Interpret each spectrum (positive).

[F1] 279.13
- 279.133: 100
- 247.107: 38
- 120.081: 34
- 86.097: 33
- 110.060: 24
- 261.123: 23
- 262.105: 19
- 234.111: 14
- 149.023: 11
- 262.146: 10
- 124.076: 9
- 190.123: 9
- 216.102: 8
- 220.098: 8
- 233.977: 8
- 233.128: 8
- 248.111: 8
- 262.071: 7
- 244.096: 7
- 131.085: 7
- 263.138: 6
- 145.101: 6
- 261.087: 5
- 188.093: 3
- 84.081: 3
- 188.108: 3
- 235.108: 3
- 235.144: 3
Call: Fragments with one fitting formula: 124.076 C7H10NO+, 120.081 C8H10N+, 110.060 C6H8NO+, 86.097 C5H12N+, 84.081 C5H10N+. Elutes at 2.8 min.

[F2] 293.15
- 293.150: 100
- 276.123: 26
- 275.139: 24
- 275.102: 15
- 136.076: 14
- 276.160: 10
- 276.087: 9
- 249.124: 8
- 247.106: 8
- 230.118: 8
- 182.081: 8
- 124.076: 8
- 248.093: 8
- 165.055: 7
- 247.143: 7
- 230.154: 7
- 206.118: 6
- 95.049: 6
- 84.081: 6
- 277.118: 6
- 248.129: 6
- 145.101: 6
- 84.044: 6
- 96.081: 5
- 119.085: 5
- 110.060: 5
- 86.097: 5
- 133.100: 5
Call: Fragments with one fitting formula: 145.101 C11H13+, 136.076 C8H10NO+, 124.076 C7H10NO+, 119.085 C9H11+, 110.060 C6H8NO+, 96.081 C6H10N+, 95.049 C6H7O+, 86.097 C5H12N+, 84.081 C5H10N+, 84.044 C4H6NO+. Elutes at 2.8 min.

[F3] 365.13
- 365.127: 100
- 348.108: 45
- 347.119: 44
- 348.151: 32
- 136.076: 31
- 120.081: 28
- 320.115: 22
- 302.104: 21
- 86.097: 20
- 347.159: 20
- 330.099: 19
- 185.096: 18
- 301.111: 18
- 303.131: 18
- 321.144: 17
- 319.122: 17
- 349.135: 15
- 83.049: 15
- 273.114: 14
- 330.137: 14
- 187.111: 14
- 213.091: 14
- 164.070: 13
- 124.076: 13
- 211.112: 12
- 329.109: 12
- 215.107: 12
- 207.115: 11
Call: Fragments with one fitting formula: 136.076 C8H10NO+, 124.076 C7H10NO+, 120.081 C8H10N+, 86.097 C5H12N+, 83.049 C5H7O+. Elutes at 2.8 min.

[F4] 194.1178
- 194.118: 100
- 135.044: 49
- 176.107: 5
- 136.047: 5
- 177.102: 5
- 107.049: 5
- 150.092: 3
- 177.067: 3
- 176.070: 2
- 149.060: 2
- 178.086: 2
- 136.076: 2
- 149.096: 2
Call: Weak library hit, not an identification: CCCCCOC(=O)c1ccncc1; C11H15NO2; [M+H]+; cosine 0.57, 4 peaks. Fragments with one fitting formula: 150.092 C9H12NO+, 107.049 C7H7O+. Elutes at 2.8 min.

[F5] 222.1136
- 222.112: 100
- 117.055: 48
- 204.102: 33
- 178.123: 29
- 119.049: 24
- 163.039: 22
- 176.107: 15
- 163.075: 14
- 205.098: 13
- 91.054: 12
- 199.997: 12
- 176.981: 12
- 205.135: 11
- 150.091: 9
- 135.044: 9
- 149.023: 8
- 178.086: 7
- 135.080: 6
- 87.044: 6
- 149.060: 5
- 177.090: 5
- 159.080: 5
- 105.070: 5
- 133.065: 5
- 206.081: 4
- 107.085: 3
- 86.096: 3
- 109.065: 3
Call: Fragments with one fitting formula: 117.055 C5H9O3+, 109.065 C7H9O+, 107.085 C8H11+, 105.070 C8H9+, 91.054 C7H7+, 87.044 C4H7O2+, 86.096 C5H12N+. Elutes at 2.8 min.

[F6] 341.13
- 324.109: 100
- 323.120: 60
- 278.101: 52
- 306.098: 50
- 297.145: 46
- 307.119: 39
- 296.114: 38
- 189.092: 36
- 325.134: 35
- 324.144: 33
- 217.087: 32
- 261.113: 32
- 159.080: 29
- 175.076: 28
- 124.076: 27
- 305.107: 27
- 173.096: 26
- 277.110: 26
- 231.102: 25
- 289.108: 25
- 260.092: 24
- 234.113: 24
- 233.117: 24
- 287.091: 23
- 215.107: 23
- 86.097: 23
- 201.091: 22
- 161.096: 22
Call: Likely metal adduct ion. Confidence 0.65. Elutes at 2.9 min.

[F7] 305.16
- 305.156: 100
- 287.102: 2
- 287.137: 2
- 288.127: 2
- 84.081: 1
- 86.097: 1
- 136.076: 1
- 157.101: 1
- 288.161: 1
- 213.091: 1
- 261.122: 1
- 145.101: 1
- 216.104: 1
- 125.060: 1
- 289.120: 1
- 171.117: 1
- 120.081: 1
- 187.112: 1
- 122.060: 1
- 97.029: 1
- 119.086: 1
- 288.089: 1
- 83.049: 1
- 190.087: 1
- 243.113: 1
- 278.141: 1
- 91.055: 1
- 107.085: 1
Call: Fragments with one fitting formula: 136.076 C8H10NO+, 125.060 C7H9O2+, 120.081 C8H10N+, 107.085 C8H11+, 97.029 C5H5O2+, 91.055 C7H7+, 86.097 C5H12N+, 84.081 C5H10N+, 83.049 C5H7O+. Elutes at 2.9 min.

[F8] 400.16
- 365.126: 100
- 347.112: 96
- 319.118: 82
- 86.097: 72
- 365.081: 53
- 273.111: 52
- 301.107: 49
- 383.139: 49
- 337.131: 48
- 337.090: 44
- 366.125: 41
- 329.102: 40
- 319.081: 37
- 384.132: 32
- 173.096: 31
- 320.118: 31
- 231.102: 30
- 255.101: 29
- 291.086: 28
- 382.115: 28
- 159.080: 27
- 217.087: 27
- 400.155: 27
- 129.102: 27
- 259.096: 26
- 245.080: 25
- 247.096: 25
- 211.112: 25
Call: Fragments with one fitting formula: 129.102 C6H13N2O+, 86.097 C5H12N+. Elutes at 2.9 min.

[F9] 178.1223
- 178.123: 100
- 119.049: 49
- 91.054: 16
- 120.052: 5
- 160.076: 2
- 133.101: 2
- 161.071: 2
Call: Fragments with one fitting formula: 91.054 C7H7+. Elutes at 2.9 min.

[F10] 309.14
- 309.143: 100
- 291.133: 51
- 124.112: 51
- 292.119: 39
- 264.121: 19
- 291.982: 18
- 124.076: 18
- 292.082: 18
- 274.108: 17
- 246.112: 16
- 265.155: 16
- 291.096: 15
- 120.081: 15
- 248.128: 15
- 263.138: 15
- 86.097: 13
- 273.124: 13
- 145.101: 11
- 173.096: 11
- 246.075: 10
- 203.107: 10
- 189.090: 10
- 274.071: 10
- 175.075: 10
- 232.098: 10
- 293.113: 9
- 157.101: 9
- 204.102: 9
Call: Fragments with one fitting formula: 157.101 C12H13+, 145.101 C11H13+, 124.076 C7H10NO+, 120.081 C8H10N+, 86.097 C5H12N+. Elutes at 2.9 min.

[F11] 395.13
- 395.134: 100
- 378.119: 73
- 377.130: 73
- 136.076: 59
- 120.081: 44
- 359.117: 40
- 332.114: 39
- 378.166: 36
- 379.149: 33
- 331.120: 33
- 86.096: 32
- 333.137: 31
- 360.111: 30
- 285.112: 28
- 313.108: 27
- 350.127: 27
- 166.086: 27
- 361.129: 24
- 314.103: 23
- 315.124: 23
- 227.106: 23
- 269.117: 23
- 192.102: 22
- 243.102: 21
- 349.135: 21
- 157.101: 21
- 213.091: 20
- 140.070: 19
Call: Likely metal adduct ion. A better scan would help confirm this. Confidence 0.69. Elutes at 2.9 min.

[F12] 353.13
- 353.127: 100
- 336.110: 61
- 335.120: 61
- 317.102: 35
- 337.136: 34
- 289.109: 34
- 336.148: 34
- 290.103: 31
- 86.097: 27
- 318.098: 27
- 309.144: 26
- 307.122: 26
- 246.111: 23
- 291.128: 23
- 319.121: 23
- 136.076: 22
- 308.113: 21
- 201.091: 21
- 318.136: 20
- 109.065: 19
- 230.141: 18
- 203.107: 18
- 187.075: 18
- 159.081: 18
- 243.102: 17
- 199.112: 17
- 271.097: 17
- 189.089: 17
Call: Fragments with one fitting formula: 136.076 C8H10NO+, 109.065 C7H9O+, 86.097 C5H12N+. Elutes at 2.9 min.

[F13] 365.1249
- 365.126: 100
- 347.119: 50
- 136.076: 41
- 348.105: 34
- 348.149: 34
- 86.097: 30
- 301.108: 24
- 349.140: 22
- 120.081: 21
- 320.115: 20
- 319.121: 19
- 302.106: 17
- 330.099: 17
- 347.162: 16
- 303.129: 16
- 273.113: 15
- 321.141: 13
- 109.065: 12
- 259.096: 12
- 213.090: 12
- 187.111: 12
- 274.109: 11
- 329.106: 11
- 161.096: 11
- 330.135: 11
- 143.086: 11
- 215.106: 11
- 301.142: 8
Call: Fragments with one fitting formula: 143.086 C11H11+, 136.076 C8H10NO+, 120.081 C8H10N+, 109.065 C7H9O+, 86.097 C5H12N+. Elutes at 2.9 min.

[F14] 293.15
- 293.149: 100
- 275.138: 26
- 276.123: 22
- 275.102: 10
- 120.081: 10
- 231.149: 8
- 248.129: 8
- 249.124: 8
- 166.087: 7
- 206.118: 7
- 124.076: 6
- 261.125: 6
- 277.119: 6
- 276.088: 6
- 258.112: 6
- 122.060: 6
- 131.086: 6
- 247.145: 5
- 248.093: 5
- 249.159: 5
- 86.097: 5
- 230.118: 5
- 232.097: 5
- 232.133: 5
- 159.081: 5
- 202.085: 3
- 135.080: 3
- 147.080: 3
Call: Fragments with one fitting formula: 131.086 C10H11+, 124.076 C7H10NO+, 122.060 C7H8NO+, 120.081 C8H10N+, 86.097 C5H12N+. Elutes at 2.9 min.

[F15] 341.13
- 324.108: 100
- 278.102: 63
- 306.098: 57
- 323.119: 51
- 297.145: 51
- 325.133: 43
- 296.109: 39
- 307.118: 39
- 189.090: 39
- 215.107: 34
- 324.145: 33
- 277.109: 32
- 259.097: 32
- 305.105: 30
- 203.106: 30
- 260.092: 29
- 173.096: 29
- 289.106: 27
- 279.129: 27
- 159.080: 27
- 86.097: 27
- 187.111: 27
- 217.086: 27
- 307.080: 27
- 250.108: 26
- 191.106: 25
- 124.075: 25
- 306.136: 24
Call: Likely metal adduct ion. Confidence 0.65. Elutes at 3.0 min.

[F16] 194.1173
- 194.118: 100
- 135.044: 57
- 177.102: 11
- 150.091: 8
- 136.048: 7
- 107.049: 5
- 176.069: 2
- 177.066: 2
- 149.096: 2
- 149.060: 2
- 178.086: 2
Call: Fragments with one fitting formula: 150.091 C9H12NO+, 107.049 C7H7O+. Elutes at 3.0 min.

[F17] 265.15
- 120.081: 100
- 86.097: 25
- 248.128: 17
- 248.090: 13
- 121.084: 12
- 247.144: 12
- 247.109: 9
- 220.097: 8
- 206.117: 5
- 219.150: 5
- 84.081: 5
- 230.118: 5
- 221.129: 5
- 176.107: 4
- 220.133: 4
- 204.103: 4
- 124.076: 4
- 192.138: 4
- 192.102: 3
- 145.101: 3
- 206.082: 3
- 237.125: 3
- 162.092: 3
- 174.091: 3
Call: Fragments with one fitting formula: 120.081 C8H10N+, 86.097 C5H12N+. Elutes at 3.0 min.

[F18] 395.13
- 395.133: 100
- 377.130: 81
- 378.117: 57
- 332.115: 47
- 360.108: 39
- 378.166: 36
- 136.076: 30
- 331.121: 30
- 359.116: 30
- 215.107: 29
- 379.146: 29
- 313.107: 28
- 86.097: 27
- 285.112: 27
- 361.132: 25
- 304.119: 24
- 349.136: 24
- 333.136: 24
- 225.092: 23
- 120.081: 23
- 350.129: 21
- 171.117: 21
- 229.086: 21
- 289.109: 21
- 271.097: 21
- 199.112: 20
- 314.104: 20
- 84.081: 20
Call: Likely metal adduct ion. Confidence 0.71. Elutes at 3.0 min.

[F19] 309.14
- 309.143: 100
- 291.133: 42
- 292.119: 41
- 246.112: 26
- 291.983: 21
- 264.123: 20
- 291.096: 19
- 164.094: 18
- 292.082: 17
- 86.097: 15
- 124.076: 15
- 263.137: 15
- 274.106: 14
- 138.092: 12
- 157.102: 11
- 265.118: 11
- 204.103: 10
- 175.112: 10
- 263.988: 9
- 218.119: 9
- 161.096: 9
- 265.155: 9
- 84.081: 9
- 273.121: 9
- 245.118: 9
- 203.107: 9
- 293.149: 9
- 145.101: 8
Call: Fragments with one fitting formula: 157.102 C12H13+, 145.101 C11H13+, 138.092 C8H12NO+, 124.076 C7H10NO+, 86.097 C5H12N+, 84.081 C5H10N+. Elutes at 3.0 min.

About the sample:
Source given for the study: environmental samples
Acquired on: Q Exactive
Preparation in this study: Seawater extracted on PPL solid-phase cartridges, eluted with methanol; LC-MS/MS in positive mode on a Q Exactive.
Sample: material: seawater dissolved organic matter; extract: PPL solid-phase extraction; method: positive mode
Project: Marine DOM Hawaii K-Bay Survey
Repository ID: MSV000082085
